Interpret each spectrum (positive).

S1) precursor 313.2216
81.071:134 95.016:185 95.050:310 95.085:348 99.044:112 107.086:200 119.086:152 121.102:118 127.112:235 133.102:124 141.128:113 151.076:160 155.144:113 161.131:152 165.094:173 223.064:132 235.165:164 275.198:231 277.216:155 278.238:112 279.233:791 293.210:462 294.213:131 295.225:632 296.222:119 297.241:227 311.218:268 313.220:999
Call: Neutral losses: H2S to 279.233. Small ions: 155.144 C10H19O+, 141.128 C9H17O+, 127.112 C8H15O+, 121.102 C9H13+, 107.086 C8H11+, 99.044 C5H7O2+, 95.085 C7H11+, 95.050 C6H7O+. No formula scored well. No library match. tR 5.6 min.

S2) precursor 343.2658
77.005:227[C2H5OS+] 81.070:95[C6H9+] 95.016:196[C2H7O2S+] 95.085:81[C7H11+] 109.101:58[C8H13+] 131.053:41[C6H11OS+] 323.240:126 324.243:41 325.256:999[C20H37OS+ (loss of H2O)] 326.259:244 327.262:57 341.250:439 343.265:665[C20H39O2S+ precursor]
Call: Tentative composition C20H39O2S+. Confidence 0.59. tR 5.6 min.

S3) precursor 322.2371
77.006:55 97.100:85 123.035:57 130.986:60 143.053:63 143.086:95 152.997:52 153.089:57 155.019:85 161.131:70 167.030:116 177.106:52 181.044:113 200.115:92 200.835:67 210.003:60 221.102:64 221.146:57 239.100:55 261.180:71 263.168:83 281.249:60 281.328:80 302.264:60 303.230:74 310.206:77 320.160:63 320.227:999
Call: Tentative composition C19H32NO3+. tR 5.6 min.

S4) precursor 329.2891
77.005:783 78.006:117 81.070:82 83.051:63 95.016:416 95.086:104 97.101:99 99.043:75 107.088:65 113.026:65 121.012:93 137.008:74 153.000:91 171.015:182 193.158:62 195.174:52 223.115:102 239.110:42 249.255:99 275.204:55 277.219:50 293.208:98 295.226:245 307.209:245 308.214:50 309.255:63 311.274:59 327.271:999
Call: Small ions: 97.101 C7H13+, 95.086 C7H11+, 81.070 C6H9+. No formula scored well. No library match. tR 5.7 min.

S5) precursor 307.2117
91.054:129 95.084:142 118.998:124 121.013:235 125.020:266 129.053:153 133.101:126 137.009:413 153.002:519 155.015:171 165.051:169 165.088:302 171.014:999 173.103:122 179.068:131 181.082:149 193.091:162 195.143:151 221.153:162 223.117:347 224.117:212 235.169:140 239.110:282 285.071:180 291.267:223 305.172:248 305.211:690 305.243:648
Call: Small ions: 173.103 C6H13N4O2+, 91.054 C7H7+. No formula scored well. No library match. tR 5.7 min.

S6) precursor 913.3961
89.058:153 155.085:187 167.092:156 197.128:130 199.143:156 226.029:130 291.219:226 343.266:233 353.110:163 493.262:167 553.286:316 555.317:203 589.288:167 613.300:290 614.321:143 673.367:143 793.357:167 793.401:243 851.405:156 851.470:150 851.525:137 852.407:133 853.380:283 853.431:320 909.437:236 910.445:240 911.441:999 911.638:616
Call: Neutral losses: C12H20O10 to 589.288. Small ions: 155.085 C12H11+. No formula scored well. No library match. tR 5.7 min.

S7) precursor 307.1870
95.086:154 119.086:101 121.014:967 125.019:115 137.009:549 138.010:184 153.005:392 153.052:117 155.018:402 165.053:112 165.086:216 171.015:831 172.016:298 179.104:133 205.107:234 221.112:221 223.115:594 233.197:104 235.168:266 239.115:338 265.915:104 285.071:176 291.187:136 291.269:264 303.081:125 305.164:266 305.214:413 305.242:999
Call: Small ions: 95.086 C7H11+. No formula scored well. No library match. tR 5.8 min.

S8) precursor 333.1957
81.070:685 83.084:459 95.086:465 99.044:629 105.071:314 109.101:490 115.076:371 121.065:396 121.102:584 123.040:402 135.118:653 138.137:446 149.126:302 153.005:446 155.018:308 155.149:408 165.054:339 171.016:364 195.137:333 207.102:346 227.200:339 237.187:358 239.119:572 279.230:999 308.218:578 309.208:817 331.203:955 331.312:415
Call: Small ions: 135.118 C10H15+, 121.065 C8H9O+, 115.076 C6H11O2+, 109.101 C8H13+, 83.084 C6H11+, 81.070 C6H9+. No formula scored well. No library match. tR 5.8 min.

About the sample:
Mass spectrometer: maXis
Study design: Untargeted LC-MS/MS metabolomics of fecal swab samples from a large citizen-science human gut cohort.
Run type: blank
Study: AmericanGut3K dataset
Repository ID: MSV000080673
